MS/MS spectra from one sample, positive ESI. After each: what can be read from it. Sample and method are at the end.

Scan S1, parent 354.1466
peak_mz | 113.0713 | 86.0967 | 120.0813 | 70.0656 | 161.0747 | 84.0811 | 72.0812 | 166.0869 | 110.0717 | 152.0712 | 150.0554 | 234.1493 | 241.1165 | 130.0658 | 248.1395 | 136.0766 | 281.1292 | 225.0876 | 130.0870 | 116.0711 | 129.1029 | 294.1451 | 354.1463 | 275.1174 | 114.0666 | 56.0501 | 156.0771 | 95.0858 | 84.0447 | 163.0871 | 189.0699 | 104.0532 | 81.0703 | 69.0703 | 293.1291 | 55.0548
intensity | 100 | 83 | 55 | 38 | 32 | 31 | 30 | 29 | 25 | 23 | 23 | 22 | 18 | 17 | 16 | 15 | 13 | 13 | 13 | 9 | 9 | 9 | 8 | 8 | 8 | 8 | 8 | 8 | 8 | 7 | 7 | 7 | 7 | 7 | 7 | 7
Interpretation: Candidate ion formulas, none certain: C16H21FN3O5+ (score 0.84, explains 87%). The first would be C16H20FN3O5 as [M+H]+. Assuming C16H21FN3O5+: main product ions: 294.1451 C14H20N3O4+, 248.1395 C13H18N3O2+, 234.1493 C14H20NO2+, 225.0876 C10H13N2O4+, 189.0699 C15H9+, 166.0869 C9H12NO2+, 163.0871 C9H11N2O+, 156.0771 C6H10N3O2+, 152.0712 C8H10NO2+, 150.0554 C8H8NO2+, 130.0870 C6H12NO2+, 129.1029 C6H13N2O+, 120.0813 C8H10N+, 116.0711 C5H10NO2+, 114.0666 C4H8N3O+, 113.0713 C5H9N2O+, 110.0717 C5H8N3+, 95.0858 C7H11+, 86.0967 C5H12N+, 84.0811 C5H10N+, 84.0447 C4H6NO+, 81.0703 C6H9+, 72.0812 C4H10N+, 70.0656 C4H8N+, 69.0703 C5H9+, 56.0501 C3H6N+, 55.0548 C4H7+. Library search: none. Elutes at 2.3 min.

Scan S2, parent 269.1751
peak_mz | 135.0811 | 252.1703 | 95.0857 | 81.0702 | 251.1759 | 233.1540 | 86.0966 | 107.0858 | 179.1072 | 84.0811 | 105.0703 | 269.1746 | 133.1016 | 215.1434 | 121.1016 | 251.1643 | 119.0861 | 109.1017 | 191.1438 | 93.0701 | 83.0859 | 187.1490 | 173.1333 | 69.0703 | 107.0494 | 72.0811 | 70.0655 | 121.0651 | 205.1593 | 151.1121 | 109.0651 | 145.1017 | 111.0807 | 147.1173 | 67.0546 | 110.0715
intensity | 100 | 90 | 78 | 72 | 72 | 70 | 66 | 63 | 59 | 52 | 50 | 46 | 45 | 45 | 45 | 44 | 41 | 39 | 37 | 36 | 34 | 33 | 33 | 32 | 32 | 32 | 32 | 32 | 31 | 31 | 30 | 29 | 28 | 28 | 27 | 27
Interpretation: Mass differences fit H2O to 251.1643, 2 H2O to 233.1540, 3 H2O to 215.1434, CH2O2 + H2O to 205.1593. By mass alone: 151.1121 C10H15O+, 147.1173 C11H15+, 135.0811 C9H11O+, 133.1016 C10H13+, 121.1016 C9H13+, 121.0651 C8H9O+, 119.0861 C9H11+, 111.0807 C7H11O+, 110.0715 C5H8N3+, 109.1017 C8H13+, 109.0651 C7H9O+, 107.0858 C8H11+, 107.0494 C7H7O+, 105.0703 C8H9+, 95.0857 C7H11+, 93.0701 C7H9+, 86.0966 C5H12N+, 84.0811 C5H10N+, 83.0859 C6H11+, 81.0702 C6H9+, 72.0811 C4H10N+, 70.0655 C4H8N+, 69.0703 C5H9+, 67.0546 C5H7+. Possible markers: 110.0715 (histidine immonium), 86.0966 (leucine or isoleucine immonium), 84.0811 (lysine or pipecolate immonium). No formula scored well. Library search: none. Elutes at 2.5 min.

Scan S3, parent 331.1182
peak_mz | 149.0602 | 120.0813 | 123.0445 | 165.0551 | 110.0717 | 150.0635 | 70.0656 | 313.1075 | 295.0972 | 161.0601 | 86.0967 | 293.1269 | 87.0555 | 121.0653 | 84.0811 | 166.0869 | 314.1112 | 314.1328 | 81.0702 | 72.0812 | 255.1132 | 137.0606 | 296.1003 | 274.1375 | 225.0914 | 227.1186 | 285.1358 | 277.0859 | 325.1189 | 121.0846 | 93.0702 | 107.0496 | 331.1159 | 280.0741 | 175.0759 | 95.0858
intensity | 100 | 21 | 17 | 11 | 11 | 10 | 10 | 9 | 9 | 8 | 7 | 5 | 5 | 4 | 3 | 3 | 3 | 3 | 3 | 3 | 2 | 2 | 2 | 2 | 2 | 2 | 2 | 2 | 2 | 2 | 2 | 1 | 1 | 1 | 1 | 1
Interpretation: By mass alone: 123.0445 C7H7O2+, 120.0813 C8H10N+, 110.0717 C5H8N3+, 86.0967 C5H12N+, 70.0656 C4H8N+. Possible markers: 120.0813 (phenylalanine immonium). No formula scored well. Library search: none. Elutes at 2.5 min.

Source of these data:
Organism: Mus musculus
Instrument: Q-Exactive
Genotype: Apoe knockout
Material: feces
Title: ApoEKO IHC mousegut
